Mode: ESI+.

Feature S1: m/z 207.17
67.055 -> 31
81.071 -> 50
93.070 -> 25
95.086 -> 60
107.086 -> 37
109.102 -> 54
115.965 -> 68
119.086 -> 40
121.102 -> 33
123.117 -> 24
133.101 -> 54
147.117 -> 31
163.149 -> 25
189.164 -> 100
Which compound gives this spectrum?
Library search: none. No confident formula. Eluted at 5.6 min.

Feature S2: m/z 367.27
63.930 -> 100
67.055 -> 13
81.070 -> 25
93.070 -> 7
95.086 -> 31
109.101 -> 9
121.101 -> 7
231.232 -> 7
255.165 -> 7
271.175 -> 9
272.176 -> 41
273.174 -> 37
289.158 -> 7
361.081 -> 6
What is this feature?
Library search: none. No confident formula. Low-mass fragments fit 109.101 C8H13+, 95.086 C7H11+, 93.070 C7H9+, 81.070 C6H9+, 67.055 C5H7+. Eluted at 5.6 min.

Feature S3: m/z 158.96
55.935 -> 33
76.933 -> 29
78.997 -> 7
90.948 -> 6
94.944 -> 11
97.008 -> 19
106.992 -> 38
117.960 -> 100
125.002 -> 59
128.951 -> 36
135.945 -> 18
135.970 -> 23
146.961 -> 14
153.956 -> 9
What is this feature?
Probably not a sample metabolite as such: calcium adduct ion, CaC4H2NO2Na+. Eluted at 5.5 min.

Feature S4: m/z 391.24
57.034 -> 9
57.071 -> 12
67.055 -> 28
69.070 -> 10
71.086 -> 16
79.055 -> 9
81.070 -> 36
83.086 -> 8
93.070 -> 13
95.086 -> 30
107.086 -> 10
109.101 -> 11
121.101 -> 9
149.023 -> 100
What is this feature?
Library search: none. No confident formula. Low-mass fragments fit 149.023 C8H5O3+, 109.101 C8H13+, 107.086 C8H11+, 95.086 C7H11+, 93.070 C7H9+, 83.086 C6H11+, 81.070 C6H9+, 79.055 C6H7+, 71.086 C5H11+, 69.070 C5H9+, 67.055 C5H7+, 57.034 C3H5O+. Eluted at 5.7 min.

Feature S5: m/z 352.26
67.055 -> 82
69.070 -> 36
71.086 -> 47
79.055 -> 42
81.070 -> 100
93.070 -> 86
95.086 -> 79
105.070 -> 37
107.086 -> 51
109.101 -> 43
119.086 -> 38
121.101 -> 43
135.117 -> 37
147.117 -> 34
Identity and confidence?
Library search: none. No confident formula. Low-mass fragments fit 147.117 C11H15+, 119.086 C9H11+, 109.101 C8H13+, 107.086 C8H11+, 105.070 C8H9+, 95.086 C7H11+, 93.070 C7H9+, 81.070 C6H9+, 79.055 C6H7+, 71.086 C5H11+, 69.070 C5H9+, 67.055 C5H7+. Eluted at 5.5 min.

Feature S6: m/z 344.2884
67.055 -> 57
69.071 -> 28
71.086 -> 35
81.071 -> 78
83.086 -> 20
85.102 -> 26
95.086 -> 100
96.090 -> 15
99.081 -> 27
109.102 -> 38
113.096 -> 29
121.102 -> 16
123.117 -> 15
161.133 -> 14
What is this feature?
C20H39O4+; most likely C20H38O4 as [M+H]+. No structure assigned. The selected precursor is its M+1 isotope peak. Eluted at 5.6 min.

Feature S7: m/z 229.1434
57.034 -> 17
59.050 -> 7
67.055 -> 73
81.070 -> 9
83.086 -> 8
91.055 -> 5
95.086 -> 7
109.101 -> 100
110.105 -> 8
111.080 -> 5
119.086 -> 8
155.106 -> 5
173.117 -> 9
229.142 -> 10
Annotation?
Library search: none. No confident formula. Low-mass fragments fit 155.106 C9H15O2+, 109.101 C8H13+, 95.086 C7H11+, 83.086 C6H11+, 81.070 C6H9+, 67.055 C5H7+, 59.050 C3H7O+. Eluted at 5.5 min.

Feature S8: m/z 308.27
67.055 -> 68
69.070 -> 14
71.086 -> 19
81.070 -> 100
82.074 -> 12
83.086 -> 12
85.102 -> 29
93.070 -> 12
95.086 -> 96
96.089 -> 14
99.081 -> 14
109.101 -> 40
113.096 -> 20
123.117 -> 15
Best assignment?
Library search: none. No confident formula. Low-mass fragments fit 113.096 C7H13O+, 109.101 C8H13+, 99.081 C6H11O+, 95.086 C7H11+, 93.070 C7H9+, 85.102 C6H13+, 83.086 C6H11+, 81.070 C6H9+, 71.086 C5H11+, 69.070 C5H9+, 67.055 C5H7+. Eluted at 5.5 min.

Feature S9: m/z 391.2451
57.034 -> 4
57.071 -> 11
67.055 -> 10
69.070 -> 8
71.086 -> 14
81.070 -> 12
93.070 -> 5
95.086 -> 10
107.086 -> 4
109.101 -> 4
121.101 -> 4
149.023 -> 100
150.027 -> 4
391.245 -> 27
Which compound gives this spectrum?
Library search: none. No confident formula. Low-mass fragments fit 95.086 C7H11+, 81.070 C6H9+, 71.086 C5H11+, 69.070 C5H9+, 67.055 C5H7+. Eluted at 5.7 min.

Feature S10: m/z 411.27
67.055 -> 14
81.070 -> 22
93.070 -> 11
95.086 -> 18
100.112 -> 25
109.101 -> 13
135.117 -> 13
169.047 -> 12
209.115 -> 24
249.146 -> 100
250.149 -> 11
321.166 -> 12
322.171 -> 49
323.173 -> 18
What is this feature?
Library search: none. No confident formula. Low-mass fragments fit 109.101 C8H13+, 100.112 C6H14N+, 95.086 C7H11+, 93.070 C7H9+, 81.070 C6H9+, 67.055 C5H7+. Eluted at 5.5 min.

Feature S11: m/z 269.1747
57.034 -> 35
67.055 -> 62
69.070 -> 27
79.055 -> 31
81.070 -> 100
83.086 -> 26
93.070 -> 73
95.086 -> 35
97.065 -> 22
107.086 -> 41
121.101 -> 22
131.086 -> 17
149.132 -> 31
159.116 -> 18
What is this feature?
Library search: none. No confident formula. Low-mass fragments fit 149.132 C11H17+, 107.086 C8H11+, 97.065 C6H9O+, 95.086 C7H11+, 93.070 C7H9+, 83.086 C6H11+, 81.070 C6H9+, 79.055 C6H7+, 69.070 C5H9+, 67.055 C5H7+, 57.034 C3H5O+. Eluted at 5.5 min.

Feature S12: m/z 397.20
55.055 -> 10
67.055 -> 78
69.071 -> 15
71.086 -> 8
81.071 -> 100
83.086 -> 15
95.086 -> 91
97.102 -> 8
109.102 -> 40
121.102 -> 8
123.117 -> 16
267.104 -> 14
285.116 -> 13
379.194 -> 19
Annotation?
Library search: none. No confident formula. Low-mass fragments fit 109.102 C8H13+, 97.102 C7H13+, 95.086 C7H11+, 83.086 C6H11+, 81.071 C6H9+. Eluted at 5.6 min.

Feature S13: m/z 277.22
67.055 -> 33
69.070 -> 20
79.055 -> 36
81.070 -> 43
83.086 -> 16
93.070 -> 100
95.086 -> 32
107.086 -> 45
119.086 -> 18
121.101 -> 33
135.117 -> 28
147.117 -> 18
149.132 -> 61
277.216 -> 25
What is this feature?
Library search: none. No confident formula. Low-mass fragments fit 69.070 C5H9+, 67.055 C5H7+. Eluted at 5.8 min.

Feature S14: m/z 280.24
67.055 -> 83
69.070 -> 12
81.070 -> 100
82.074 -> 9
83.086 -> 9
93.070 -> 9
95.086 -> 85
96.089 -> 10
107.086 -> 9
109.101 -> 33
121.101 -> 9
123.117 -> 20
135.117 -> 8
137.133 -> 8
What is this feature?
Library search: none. No confident formula. Low-mass fragments fit 137.133 C10H17+, 109.101 C8H13+, 107.086 C8H11+, 95.086 C7H11+, 93.070 C7H9+, 83.086 C6H11+, 81.070 C6H9+, 69.070 C5H9+, 67.055 C5H7+. Eluted at 5.7 min.

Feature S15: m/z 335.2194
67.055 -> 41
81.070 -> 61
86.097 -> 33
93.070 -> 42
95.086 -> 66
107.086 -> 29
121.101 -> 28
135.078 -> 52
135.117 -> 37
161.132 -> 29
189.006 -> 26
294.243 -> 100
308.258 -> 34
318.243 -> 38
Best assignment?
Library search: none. No confident formula. Low-mass fragments fit 107.086 C8H11+, 95.086 C7H11+, 93.070 C7H9+, 86.097 C5H12N+, 81.070 C6H9+, 67.055 C5H7+. Eluted at 5.8 min.

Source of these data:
Species: Euphorbiaceae
MS platform: Q-Exactive Plus
Preparation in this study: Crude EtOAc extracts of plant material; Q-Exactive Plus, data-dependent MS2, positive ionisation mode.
This injection: method: Q-Exactive Plus, ddMS2, positive mode; material: plant crude extract; extract: ethyl acetate; setting: New Caledonia
Dataset: New Caledonian Euphorbiaceae part1
